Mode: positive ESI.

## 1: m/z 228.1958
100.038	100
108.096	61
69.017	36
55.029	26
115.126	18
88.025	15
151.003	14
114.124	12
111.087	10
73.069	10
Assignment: Best ion formula, uncertain: C13H26NO2+. Some main peaks are unassigned, so the spectrum may be mixed. It comes off at 59.5 min.

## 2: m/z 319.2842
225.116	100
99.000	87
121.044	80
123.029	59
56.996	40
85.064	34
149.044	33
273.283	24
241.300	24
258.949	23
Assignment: No confident formula. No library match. It comes off at 59.3 min.

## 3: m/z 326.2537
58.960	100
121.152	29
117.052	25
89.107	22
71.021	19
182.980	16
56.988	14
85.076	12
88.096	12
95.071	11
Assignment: No confident formula. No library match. It comes off at 59.8 min.

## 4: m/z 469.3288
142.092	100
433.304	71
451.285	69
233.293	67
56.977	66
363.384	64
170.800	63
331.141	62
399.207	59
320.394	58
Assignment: Best ion formula, uncertain: C28H46NaO4+. This ion alone may not settle the call. Some main peaks are unassigned, so the spectrum may be mixed. It comes off at 59.3 min.

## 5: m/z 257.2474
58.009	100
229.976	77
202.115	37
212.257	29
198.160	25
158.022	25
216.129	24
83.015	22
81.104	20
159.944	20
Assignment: Best ion formula, uncertain: C16H33O2+. Some main peaks are unassigned, so the spectrum may be mixed. It comes off at 59.6 min.

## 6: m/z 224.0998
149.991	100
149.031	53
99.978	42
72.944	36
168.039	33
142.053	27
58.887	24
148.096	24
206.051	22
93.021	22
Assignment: No confident formula. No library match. It comes off at 59.7 min.

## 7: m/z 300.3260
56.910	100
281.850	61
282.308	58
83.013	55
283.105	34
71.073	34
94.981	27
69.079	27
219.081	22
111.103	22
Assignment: No confident formula. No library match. It comes off at 59.2 min.

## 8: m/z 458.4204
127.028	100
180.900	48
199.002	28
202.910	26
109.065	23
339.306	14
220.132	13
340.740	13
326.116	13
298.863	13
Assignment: Best ion formula, uncertain: C27H56NO4+. Some main peaks are unassigned, so the spectrum may be mixed. It comes off at 59.4 min.

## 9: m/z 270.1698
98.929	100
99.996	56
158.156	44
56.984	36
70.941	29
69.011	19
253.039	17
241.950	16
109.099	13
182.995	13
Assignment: No confident formula. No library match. It comes off at 59.4 min.

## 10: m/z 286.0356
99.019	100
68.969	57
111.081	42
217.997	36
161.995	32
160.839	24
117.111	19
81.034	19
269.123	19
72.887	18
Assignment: No confident formula. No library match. It comes off at 59.5 min.

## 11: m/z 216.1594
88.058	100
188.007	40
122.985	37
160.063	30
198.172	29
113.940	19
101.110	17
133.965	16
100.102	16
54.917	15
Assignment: Best ion formula, uncertain: C11H22NO3+. Some main peaks are unassigned, so the spectrum may be mixed. It comes off at 59.5 min.

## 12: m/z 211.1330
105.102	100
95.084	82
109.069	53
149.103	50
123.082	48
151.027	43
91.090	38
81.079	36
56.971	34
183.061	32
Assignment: Best ion formula, uncertain: C12H19O3+. Some main peaks are unassigned, so the spectrum may be mixed. It comes off at 59.4 min.

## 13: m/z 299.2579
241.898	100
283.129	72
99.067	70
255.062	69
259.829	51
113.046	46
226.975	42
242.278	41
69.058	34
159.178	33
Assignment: No confident formula. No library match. It comes off at 59.7 min.

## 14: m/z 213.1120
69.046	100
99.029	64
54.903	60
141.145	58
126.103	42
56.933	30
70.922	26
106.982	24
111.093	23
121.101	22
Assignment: No confident formula. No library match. It comes off at 59.5 min.

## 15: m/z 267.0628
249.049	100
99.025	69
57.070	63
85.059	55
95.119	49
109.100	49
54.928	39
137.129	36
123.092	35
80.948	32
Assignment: Best ion formula, uncertain: C14H10F3O2+. Some main peaks are unassigned, so the spectrum may be mixed. It comes off at 59.3 min.

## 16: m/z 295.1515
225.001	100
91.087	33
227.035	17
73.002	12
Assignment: Best ion formula, uncertain: C14H24NaO5+. This ion alone may not settle the call. Some main peaks are unassigned, so the spectrum may be mixed. It comes off at 59.5 min.

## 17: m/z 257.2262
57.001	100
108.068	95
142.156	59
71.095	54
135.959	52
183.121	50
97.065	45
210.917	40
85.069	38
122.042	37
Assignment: No confident formula. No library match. It comes off at 59.3 min.

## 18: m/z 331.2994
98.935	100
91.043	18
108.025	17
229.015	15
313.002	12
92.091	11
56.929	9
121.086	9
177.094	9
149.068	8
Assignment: No confident formula. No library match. It comes off at 59.3 min.

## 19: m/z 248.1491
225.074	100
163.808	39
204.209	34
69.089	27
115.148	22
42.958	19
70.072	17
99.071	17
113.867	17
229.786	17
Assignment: Best ion formula, uncertain: C11H22NO5+. This ion alone may not settle the call. Some main peaks are unassigned, so the spectrum may be mixed. It comes off at 59.7 min.

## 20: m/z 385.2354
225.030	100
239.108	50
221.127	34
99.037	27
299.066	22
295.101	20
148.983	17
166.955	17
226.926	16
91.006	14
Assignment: Ion formula C22H34NaO4+; adduct and structure open. This ion alone may not settle the call. Some main peaks are unassigned, so the spectrum may be mixed. It comes off at 59.6 min.

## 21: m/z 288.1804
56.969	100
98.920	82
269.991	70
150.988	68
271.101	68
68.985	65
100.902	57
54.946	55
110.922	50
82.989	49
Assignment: Best ion formula, uncertain: C14H26NO5+. This ion alone may not settle the call. Some main peaks are unassigned, so the spectrum may be mixed. It comes off at 59.6 min.

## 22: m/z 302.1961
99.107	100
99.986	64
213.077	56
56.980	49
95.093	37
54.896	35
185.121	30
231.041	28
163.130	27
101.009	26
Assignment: Best ion formula, uncertain: C15H28NO5+. Some main peaks are unassigned, so the spectrum may be mixed. It comes off at 59.7 min.

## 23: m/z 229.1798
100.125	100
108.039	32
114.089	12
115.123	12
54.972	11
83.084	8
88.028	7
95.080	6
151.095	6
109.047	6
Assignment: Best ion formula, uncertain: C13H25O3+. Confidence 0.66. It comes off at 59.6 min.
Chance of each structure for C13H24O3 [M+H]+: 0.23 menthyl lactate, CC1CCC(C(C)C)C(OC(=O)C(C)O)C1; 0.77 other

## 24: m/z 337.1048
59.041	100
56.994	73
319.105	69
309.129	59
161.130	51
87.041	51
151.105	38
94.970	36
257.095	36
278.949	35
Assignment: No confident formula. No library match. It comes off at 59.7 min.

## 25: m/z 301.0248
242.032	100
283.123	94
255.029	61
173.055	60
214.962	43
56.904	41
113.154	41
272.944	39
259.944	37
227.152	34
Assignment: No confident formula. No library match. It comes off at 59.7 min.

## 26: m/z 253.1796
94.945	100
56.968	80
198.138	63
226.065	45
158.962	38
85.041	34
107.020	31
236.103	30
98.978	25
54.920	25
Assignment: Best ion formula, uncertain: C15H25O3+. This ion alone may not settle the call. Some main peaks are unassigned, so the spectrum may be mixed. It comes off at 59.7 min.

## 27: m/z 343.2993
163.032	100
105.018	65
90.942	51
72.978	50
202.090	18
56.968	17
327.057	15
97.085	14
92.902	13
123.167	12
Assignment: No confident formula. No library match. It comes off at 59.6 min.

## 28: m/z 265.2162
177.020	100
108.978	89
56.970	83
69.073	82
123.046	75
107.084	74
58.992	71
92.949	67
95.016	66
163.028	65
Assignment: Best ion formula, uncertain: C17H29O2+. Some main peaks are unassigned, so the spectrum may be mixed. It comes off at 59.8 min.

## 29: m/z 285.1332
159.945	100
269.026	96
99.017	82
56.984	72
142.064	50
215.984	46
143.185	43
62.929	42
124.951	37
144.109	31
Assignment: Best ion formula, uncertain: C14H21O6+. This ion alone may not settle the call. Some main peaks are unassigned, so the spectrum may be mixed. It comes off at 59.8 min.

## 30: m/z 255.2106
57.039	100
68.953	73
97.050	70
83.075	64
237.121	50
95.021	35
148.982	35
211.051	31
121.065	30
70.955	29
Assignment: No confident formula. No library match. It comes off at 59.7 min.

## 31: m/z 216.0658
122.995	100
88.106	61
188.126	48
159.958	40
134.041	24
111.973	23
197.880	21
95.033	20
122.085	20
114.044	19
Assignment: No confident formula. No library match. It comes off at 59.6 min.

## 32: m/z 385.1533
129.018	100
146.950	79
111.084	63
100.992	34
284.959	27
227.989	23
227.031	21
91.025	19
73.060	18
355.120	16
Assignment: No confident formula. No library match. It comes off at 59.5 min.

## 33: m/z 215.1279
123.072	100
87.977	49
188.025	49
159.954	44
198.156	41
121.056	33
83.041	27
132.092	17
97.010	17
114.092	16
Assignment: No confident formula. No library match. It comes off at 59.7 min.

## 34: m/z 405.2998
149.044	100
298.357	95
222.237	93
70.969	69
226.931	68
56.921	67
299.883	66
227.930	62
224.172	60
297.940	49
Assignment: No confident formula. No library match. It comes off at 59.4 min.

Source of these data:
Organism: Homo sapiens
Mass spectrometer: Orbitrap Eclipse
Preparation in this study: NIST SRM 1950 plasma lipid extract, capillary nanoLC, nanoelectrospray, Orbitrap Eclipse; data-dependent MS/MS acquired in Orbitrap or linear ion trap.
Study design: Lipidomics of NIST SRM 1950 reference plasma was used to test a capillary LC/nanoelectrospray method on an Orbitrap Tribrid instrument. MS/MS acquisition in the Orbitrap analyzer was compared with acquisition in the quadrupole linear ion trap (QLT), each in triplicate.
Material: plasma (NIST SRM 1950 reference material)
Method: MS/MS in quadrupole linear ion trap
Study: Maximizing MS/MS Acquisition for Lipidomics Using Capillary Separation and Orbitrap Tribrid Mass Spectrometer
Tags: lipidomics, nanoLC, tribrid instrument
